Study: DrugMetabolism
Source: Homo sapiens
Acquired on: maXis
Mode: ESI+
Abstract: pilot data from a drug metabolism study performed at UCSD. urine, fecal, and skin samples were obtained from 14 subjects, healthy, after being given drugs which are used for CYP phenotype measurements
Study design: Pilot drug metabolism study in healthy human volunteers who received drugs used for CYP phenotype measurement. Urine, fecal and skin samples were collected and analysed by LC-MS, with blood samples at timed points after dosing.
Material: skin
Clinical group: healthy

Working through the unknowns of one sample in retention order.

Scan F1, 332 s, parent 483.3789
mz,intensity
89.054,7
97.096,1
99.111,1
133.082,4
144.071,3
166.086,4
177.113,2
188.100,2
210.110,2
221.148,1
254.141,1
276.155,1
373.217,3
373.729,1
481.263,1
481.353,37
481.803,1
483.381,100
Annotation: Best ion formula, uncertain: C30H52NaO3+. This scan alone may not settle the call.

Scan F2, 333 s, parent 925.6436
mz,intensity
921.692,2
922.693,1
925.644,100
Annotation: Best ion formula, uncertain: C46H94NaO16+. This ion alone may not settle the call.

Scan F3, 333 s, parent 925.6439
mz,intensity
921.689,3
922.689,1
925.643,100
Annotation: Best ion formula, uncertain: C46H94NaO16+. This ion alone may not settle the call.

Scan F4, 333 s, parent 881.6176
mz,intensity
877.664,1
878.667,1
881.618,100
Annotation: The ion is C44H90NaO15+. This ion alone may not settle the call.

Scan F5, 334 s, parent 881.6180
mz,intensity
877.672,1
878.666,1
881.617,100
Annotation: The ion is C44H90NaO15+. This ion alone may not settle the call.

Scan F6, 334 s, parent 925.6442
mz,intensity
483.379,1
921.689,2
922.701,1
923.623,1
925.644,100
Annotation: Best ion formula, uncertain: C46H94NaO16+. This ion alone may not settle the call.

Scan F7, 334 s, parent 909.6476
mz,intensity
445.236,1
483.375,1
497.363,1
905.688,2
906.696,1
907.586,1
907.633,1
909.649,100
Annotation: Best ion formula, uncertain: C46H94NaO15+. This ion alone may not settle the call.

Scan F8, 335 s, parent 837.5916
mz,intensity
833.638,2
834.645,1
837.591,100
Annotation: Best ion formula, uncertain: C42H86NaO14+. This ion alone may not settle the call.

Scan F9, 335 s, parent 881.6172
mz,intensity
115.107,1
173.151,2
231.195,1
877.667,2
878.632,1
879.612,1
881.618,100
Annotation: Best ion formula, uncertain: C44H90NaO15+. This ion alone may not settle the call.

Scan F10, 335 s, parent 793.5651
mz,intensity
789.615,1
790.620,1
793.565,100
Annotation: Best ion formula, uncertain: C40H82NaO13+. This ion alone may not settle the call.

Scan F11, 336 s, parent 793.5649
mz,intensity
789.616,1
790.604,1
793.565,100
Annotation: Best ion formula, uncertain: C44H83NaO8P+. This ion alone may not settle the call.

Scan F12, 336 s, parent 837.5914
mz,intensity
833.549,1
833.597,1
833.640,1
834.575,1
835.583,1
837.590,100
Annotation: Best ion formula, uncertain: C42H86NaO14+. This ion alone may not settle the call.

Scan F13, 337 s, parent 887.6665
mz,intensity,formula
101.092,11,
115.107,71,
116.109,5,
117.086,20,
173.151,100,C10H21O2+
174.153,16,
175.124,10,
231.195,44,C13H27O3+
232.196,13,
233.173,15,C12H25O4+
249.204,6,C13H29O4+
289.234,16,C16H33O4+
291.218,8,
347.281,11,
883.614,5,
884.635,6,
885.611,12,
887.664,17,C46H95O15+ precursor
Annotation: Best ion formula, uncertain: C46H95O15+. Likely class: Organooxygen compounds. This scan alone may not settle the call. (p = 0.71).
Candidates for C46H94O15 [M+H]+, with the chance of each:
CCCCOCC(C)OCC(C)OCC(C)OCC(C)OCC(C)OCC(C)OCC(C)OCC(C)OCC(C)OCC(C)OCC(C)OCC(C)OCC(C)OCC(C)O (0.20)
CCCCOC(C)COC(C)COC(C)COC(C)COC(C)COC(C)COC(C)COC(C)COC(C)COC(C)COC(C)COC(C)COC(C)COC(C)CO (0.17)
other (0.63)

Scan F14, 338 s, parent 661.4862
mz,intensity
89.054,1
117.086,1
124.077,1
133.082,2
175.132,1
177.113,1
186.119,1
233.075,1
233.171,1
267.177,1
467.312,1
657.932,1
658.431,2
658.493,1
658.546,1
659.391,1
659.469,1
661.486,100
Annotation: The ion is C34H70NaO10+. This ion alone may not settle the call.

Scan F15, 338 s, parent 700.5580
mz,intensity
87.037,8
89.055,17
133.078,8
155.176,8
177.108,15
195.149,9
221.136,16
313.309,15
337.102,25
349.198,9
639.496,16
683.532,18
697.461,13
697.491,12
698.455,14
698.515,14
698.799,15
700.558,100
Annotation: Best ion formula, uncertain: C36H78NO11+.
